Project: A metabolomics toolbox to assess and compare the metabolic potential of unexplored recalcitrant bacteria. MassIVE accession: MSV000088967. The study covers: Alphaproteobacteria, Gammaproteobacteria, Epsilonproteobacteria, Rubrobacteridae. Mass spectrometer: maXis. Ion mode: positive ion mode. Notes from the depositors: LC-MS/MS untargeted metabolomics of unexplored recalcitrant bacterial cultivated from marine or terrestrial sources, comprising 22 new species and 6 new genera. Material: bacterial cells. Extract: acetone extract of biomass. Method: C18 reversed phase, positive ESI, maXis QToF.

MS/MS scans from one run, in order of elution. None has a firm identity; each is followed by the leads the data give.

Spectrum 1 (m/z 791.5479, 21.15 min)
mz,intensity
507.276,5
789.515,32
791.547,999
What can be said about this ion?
Tentative composition C40H80NaO13+. This ion alone may not settle the call.

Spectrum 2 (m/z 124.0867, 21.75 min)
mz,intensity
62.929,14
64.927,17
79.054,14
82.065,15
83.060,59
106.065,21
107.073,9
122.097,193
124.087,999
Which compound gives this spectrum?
Tentative composition C6H10N3+.

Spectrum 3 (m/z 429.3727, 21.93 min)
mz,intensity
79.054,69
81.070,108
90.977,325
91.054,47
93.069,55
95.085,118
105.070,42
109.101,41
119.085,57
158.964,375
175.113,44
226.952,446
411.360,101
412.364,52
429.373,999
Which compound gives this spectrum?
Neutral losses: H2O to 411.360. Tentative composition C29H49O2+.

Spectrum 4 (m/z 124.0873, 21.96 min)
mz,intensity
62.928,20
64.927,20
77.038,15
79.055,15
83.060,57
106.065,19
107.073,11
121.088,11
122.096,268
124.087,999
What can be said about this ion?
Tentative composition C6H10N3+.

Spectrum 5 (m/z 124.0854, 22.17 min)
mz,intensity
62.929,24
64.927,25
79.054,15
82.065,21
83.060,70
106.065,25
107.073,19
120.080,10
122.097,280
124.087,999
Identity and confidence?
By mass alone: 83.060 C4H7N2+, 82.065 C5H8N+, 79.054 C6H7+. No confident formula. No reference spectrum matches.

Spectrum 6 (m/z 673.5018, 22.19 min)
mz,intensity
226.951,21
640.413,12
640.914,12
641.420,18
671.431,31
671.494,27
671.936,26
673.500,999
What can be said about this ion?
Tentative composition C39H70NaO7+. A better scan would help confirm this.

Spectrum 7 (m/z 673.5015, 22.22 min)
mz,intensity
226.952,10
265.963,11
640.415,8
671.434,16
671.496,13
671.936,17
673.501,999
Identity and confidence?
Tentative composition C39H70NaO7+. A better scan would help confirm this.

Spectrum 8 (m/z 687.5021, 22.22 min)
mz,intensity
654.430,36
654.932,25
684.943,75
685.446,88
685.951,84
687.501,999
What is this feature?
Likely inorganic or metal-containing ion. (p = 0.80)

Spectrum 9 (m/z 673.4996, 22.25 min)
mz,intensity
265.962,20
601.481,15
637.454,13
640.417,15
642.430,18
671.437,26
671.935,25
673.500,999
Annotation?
Tentative composition C39H70NaO7+. A better scan would help confirm this.

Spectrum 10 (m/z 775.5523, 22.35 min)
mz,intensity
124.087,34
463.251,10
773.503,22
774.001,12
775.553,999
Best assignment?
Ion C40H80NaO12+, likely [M+Na]+ of C40H80O12; structure open. This ion alone may not settle the call. (p = 0.72)

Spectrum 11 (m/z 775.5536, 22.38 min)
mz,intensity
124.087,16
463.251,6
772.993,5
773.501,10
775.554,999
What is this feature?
Ion C40H80NaO12+, likely [M+Na]+ of C40H80O12; structure open. This ion alone may not settle the call. (p = 0.72)

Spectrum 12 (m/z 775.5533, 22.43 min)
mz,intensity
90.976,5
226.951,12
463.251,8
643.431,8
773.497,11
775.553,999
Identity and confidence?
Tentative composition C40H80NaO12+. This ion alone may not settle the call.

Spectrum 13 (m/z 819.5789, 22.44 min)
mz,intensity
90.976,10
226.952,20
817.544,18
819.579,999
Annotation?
Tentative composition C42H84NaO13+. This ion alone may not settle the call.

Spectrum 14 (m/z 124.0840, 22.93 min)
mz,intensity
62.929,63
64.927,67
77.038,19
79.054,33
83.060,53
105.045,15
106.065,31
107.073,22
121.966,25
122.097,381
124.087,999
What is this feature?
No confident formula. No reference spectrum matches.

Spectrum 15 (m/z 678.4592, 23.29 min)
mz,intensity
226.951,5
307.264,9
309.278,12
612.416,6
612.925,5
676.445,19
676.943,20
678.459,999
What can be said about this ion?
Tentative composition C39H60N5O5+. A better scan would help confirm this.

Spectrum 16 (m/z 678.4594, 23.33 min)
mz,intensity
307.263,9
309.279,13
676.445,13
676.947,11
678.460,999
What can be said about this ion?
Tentative composition C39H60N5O5+. A better scan would help confirm this.

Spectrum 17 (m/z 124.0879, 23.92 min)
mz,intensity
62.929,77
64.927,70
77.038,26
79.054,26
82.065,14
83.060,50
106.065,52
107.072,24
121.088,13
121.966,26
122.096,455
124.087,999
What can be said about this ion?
Tentative composition C6H10N3+.

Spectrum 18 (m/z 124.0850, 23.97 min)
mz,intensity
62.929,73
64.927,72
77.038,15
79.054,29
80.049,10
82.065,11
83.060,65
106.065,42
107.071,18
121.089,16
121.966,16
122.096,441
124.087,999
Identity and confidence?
By mass alone: 83.060 C4H7N2+, 79.054 C6H7+. No confident formula. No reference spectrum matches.

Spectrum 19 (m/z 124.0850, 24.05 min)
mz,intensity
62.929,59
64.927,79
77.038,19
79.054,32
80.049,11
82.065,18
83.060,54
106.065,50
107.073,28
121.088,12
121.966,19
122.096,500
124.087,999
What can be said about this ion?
By mass alone: 83.060 C4H7N2+, 79.054 C6H7+. No confident formula. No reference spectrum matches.

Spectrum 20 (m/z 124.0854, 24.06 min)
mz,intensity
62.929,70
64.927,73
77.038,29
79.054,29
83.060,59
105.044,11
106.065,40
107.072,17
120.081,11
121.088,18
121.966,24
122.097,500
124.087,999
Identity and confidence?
By mass alone: 83.060 C4H7N2+, 79.054 C6H7+, 77.038 C6H5+. No confident formula. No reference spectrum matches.

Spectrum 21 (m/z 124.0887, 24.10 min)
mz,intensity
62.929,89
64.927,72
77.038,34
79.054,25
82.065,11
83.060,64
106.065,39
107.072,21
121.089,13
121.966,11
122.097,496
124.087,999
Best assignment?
By mass alone: 79.054 C6H7+, 77.038 C6H5+. No confident formula. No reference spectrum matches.

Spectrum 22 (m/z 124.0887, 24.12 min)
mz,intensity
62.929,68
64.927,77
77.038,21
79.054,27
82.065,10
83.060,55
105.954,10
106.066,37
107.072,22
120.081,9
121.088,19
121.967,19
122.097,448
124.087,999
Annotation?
By mass alone: 83.060 C4H7N2+, 79.054 C6H7+. No confident formula. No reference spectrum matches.

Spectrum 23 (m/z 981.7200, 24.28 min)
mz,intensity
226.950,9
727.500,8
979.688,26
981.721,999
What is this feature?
Tentative composition C54H102NaO13+. This ion alone may not settle the call.

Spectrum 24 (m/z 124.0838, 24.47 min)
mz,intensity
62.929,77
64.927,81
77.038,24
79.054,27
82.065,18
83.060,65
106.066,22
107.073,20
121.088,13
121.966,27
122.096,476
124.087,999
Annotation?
No confident formula. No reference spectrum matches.

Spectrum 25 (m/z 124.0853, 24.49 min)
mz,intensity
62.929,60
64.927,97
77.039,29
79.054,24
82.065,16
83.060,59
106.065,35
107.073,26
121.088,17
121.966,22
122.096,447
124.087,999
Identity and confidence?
By mass alone: 83.060 C4H7N2+, 79.054 C6H7+, 77.039 C6H5+. No confident formula. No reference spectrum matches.
